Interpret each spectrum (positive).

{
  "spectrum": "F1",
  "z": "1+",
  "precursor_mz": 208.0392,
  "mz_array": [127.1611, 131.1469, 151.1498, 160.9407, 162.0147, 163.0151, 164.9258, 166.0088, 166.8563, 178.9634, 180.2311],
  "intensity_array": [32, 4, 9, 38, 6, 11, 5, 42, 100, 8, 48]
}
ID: Likely inorganic or metal-containing ion. This scan alone may not settle the call. Observed at 16.2 min.

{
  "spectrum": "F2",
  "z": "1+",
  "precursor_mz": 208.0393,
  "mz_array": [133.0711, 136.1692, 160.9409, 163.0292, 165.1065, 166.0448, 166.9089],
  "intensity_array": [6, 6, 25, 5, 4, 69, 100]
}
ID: Likely inorganic or metal-containing ion. This scan alone may not settle the call. Observed at 18.8 min.

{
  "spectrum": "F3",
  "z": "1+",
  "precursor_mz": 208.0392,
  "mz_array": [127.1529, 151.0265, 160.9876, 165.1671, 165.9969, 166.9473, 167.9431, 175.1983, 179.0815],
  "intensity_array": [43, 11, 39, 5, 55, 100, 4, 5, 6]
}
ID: Likely inorganic or metal-containing ion. This scan alone may not settle the call. Observed at 15.4 min.

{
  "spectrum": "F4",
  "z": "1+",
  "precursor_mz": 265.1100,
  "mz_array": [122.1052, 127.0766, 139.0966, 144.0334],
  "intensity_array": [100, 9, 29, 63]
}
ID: Best ion formula, uncertain: C12H17N4OS+. This scan alone may not settle the call. Some main peaks are unassigned, so the spectrum may be mixed. Observed at 1.6 min.

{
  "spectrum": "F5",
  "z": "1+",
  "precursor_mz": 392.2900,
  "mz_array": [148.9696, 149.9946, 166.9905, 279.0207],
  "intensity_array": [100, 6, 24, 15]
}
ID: Likely siloxane background ion. This scan alone may not settle the call. Observed at 2.2 min.

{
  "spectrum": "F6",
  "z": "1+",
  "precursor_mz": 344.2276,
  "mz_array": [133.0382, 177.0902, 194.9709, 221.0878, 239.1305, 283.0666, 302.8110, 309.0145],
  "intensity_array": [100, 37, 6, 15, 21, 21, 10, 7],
  "annotation": ["", "C11H13O2+", "", "", "", "", "", ""]
}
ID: Best ion formula, uncertain: C14H34NO8+. This scan alone may not settle the call. Observed at 8.1 min.

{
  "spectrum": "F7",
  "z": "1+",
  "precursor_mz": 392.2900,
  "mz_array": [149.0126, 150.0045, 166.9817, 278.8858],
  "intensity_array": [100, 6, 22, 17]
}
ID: Likely siloxane background ion. This scan alone may not settle the call. Observed at 3.1 min.

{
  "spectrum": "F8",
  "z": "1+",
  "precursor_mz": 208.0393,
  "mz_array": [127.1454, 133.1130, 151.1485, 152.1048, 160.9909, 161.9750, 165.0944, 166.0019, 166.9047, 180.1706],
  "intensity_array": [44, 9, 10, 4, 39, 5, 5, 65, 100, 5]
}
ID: Likely inorganic or metal-containing ion. This scan alone may not settle the call. Observed at 18.3 min.

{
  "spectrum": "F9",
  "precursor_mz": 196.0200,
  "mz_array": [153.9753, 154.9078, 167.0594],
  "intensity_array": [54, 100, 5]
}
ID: Likely inorganic or metal-containing ion. Observed at 17.7 min.

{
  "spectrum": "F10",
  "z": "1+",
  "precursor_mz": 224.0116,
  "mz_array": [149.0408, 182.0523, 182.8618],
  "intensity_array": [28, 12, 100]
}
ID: Likely inorganic or metal-containing ion. This scan alone may not settle the call. Observed at 18.7 min.

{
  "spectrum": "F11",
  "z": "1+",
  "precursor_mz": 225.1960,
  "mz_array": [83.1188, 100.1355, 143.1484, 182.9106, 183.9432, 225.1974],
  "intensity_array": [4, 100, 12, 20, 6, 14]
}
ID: Best ion formula, uncertain: C13H25N2O+. This scan alone may not settle the call. Some main peaks are unassigned, so the spectrum may be mixed. Observed at 18.7 min.

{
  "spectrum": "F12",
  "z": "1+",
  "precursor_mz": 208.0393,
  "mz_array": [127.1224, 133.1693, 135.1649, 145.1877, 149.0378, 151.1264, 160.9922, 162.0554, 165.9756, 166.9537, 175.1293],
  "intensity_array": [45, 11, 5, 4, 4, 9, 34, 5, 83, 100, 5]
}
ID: Likely inorganic or metal-containing ion. This scan alone may not settle the call. Observed at 19.3 min.

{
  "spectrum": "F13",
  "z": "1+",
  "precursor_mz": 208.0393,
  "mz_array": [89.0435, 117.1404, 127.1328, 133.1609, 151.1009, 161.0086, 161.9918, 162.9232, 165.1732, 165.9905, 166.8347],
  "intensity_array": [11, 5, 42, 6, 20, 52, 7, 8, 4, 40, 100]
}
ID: Likely inorganic or metal-containing ion. This scan alone may not settle the call. Observed at 13.7 min.

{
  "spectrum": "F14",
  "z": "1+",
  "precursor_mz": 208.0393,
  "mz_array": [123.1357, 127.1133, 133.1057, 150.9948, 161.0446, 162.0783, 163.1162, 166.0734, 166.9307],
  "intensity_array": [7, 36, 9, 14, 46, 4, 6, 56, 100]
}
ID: Likely inorganic or metal-containing ion. This scan alone may not settle the call. Observed at 14.8 min.

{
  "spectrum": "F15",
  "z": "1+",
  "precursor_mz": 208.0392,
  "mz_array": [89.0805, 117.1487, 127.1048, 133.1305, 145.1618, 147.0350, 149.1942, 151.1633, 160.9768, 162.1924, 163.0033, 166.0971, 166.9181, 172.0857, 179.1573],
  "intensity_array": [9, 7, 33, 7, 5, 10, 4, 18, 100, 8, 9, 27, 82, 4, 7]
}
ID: Likely inorganic or metal-containing ion. This scan alone may not settle the call. Observed at 10.2 min.

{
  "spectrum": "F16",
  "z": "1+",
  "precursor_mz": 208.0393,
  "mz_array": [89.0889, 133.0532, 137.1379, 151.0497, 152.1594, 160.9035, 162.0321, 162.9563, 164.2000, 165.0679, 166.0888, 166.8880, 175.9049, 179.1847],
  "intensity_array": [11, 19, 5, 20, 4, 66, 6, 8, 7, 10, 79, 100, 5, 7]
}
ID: Likely inorganic or metal-containing ion. This scan alone may not settle the call. Observed at 13.4 min.

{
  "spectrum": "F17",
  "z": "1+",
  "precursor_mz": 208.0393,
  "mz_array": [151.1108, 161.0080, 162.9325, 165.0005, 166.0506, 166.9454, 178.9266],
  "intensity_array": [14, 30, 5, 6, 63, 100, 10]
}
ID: Likely inorganic or metal-containing ion. This scan alone may not settle the call. Observed at 17.1 min.

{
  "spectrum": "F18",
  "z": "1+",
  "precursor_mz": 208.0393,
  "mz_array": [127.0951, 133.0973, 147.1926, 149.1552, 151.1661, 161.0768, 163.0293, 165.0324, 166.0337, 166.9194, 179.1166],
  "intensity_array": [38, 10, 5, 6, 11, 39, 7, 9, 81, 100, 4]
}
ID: Likely inorganic or metal-containing ion. This scan alone may not settle the call. Observed at 17.6 min.

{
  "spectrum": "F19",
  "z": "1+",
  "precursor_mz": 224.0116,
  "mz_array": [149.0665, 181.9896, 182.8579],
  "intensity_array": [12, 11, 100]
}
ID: Likely inorganic or metal-containing ion. This scan alone may not settle the call. Observed at 20.0 min.

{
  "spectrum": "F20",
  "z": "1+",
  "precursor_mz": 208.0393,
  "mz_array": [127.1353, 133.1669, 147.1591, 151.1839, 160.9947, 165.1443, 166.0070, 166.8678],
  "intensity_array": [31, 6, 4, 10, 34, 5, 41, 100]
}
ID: Likely inorganic or metal-containing ion. This scan alone may not settle the call. Observed at 16.7 min.

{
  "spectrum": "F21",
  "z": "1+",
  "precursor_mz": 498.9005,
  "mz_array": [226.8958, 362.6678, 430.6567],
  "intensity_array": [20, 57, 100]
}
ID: Likely inorganic or metal-containing ion. Observed at 1.4 min.

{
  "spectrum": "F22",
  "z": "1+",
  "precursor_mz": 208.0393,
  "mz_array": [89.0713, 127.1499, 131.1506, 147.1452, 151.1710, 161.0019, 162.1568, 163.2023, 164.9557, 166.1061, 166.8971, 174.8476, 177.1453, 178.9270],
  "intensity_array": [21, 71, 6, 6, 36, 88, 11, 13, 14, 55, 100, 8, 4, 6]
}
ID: Likely inorganic or metal-containing ion. This scan alone may not settle the call. Observed at 12.9 min.

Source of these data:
Sample origin: Thalassiosira pseudonana
MS platform: Thermo Scientific LTQ FT Ultra
Method: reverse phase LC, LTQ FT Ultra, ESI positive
Extract: 90:10 water:acetonitrile
Dataset: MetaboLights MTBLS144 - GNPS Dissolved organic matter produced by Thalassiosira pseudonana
Tags: Thalassiosira pseudonana
